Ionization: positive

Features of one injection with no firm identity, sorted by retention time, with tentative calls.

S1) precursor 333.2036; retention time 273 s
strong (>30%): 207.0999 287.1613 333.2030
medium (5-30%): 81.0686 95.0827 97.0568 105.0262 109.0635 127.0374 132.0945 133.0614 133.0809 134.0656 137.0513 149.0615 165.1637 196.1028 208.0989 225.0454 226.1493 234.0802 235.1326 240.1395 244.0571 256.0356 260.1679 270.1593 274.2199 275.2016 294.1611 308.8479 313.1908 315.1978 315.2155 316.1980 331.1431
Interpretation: Tentative composition C18H30NaO4+.
Annotated peaks: 333.2030 C18H30NaO4+ precursor; 287.1613 C16H24NaO3+ loss of C2H6O; 275.2016 C18H27O2+ loss of H3NaO2; 235.1326 C14H19O3+ loss of C4H11NaO; 165.1637 C12H21+; 133.0614 C7H10NaO+; 127.0374 C4H8NaO3+

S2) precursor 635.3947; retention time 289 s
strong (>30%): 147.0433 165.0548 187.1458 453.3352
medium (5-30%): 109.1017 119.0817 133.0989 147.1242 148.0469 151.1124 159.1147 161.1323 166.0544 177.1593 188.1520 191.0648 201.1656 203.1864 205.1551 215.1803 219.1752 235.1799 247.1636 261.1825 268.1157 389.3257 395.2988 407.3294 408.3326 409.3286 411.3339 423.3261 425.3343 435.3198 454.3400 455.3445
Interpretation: Low-mass fragments fit 161.1323 C12H17+, 151.1124 C10H15O+, 147.1242 C5H15N4O+, 109.1017 C8H13+.

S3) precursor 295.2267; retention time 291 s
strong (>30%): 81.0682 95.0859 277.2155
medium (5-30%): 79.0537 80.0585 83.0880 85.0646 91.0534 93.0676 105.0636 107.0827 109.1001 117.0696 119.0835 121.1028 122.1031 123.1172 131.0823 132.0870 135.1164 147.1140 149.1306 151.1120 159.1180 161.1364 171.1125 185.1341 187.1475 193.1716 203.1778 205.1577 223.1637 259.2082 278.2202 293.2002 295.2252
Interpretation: The ion is C18H31O3+.

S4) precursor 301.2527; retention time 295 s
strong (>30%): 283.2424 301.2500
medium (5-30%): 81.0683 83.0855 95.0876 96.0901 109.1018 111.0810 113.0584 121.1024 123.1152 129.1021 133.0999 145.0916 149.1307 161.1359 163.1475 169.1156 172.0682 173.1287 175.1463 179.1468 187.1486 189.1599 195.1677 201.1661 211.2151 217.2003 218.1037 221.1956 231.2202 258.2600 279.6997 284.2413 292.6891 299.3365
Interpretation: The ion is C21H33O+.

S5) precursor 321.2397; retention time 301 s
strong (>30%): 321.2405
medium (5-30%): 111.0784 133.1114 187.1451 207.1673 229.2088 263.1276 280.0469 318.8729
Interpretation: Tentative composition C18H34NaO3+. Another ion of the same compound would help confirm this.

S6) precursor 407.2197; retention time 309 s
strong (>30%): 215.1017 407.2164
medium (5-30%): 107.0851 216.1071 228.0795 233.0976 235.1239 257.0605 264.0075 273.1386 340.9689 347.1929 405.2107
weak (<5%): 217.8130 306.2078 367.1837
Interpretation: Tentative composition C24H32NaO4+. Some main peaks are unassigned, so the spectrum may be mixed.

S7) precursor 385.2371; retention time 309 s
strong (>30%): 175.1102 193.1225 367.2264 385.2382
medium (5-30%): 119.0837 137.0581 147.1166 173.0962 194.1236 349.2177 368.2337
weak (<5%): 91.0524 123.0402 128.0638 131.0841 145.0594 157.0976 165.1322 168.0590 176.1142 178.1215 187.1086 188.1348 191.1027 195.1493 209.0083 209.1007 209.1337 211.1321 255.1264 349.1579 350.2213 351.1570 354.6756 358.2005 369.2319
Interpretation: Tentative composition C24H33O4+. This scan alone may not settle the call.
Annotated peaks: 385.2382 C24H33O4+ precursor; 368.2337 C24H32O3+•; 367.2264 C24H31O3+ loss of H2O; 349.2177 C24H29O2+ loss of 2 H2O; 193.1225 C12H17O2+; 173.0962 C12H13O+; 147.1166 C11H15+

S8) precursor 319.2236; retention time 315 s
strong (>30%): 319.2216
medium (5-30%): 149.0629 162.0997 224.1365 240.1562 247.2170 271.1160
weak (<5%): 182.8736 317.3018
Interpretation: The ion is C18H32NaO3+. Another ion of the same compound would help confirm this.

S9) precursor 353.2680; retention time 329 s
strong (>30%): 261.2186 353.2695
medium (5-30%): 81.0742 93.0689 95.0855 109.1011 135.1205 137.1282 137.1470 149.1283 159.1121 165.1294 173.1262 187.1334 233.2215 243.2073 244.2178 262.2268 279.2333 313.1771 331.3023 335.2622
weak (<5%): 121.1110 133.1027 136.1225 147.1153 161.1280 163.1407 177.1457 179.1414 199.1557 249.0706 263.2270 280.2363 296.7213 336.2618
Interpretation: Ion C21H37O4+, likely [M+H]+ of C21H36O4; structure open.

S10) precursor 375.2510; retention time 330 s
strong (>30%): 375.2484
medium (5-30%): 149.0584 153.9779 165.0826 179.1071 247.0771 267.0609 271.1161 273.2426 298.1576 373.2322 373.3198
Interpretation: The ion is C21H36NaO4+. Another ion of the same compound would help confirm this.

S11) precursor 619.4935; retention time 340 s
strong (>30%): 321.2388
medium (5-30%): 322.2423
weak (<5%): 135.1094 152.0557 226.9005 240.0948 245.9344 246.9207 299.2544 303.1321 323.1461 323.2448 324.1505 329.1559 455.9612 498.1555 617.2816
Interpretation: Tentative composition C36H68NaO6+.
Annotated peaks: 321.2388 C18H34NaO3+

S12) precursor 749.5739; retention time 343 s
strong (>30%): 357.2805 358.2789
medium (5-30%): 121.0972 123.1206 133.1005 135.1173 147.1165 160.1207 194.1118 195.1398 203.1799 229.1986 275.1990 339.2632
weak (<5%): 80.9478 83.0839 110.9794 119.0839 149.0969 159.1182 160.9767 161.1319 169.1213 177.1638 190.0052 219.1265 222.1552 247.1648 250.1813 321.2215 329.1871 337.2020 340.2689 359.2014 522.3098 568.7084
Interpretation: Tentative composition C48H77O6+.
Annotated peaks: 359.2014 C25H27O2+; 357.2805 C24H37O2+; 321.2215 C23H29O+; 275.1990 C18H27O2+; 203.1799 C15H23+; 177.1638 C13H21+; 161.1319 C12H17+; 149.0969 C10H13O+; 147.1165 C11H15+; 135.1173 C10H15+; 133.1005 C10H13+

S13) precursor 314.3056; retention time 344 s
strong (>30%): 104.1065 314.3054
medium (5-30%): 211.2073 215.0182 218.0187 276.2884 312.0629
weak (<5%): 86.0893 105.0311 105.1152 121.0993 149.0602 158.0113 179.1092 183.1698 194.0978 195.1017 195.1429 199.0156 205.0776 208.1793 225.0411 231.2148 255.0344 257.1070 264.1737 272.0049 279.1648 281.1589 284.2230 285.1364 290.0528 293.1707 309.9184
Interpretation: Tentative composition C19H40NO2+.

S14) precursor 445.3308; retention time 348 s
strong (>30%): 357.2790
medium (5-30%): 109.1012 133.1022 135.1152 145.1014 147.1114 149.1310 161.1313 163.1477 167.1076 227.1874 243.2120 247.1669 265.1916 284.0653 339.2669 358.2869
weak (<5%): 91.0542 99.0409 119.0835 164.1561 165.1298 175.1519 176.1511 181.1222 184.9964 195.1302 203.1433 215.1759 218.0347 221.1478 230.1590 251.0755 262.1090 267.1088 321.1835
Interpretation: Tentative composition C28H45O4+.
Annotated peaks: 358.2869 C24H38O2+•; 357.2790 C24H37O2+ loss of C4H8O2; 339.2669 C24H35O+; 243.2120 C18H27+; 167.1076 C10H15O2+; 163.1477 C12H19+; 161.1313 C12H17+; 145.1014 C11H13+; 109.1012 C8H13+

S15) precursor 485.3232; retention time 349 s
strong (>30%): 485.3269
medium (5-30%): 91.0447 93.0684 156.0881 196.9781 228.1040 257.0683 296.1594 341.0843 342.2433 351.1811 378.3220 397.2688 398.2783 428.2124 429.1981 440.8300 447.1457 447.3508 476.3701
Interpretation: Tentative composition C28H46NaO5+. Another ion of the same compound would help confirm this.

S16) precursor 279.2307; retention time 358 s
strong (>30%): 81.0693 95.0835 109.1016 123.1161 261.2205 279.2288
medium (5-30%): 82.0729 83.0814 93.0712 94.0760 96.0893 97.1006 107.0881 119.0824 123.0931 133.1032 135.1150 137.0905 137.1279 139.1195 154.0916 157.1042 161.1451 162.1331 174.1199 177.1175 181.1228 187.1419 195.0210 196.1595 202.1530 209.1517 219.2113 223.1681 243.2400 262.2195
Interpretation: Neutral losses: H2O to 261.2205. Low-mass fragments fit 123.1161 C9H15+, 109.1016 C8H13+, 97.1006 C7H13+, 81.0693 C6H9+.
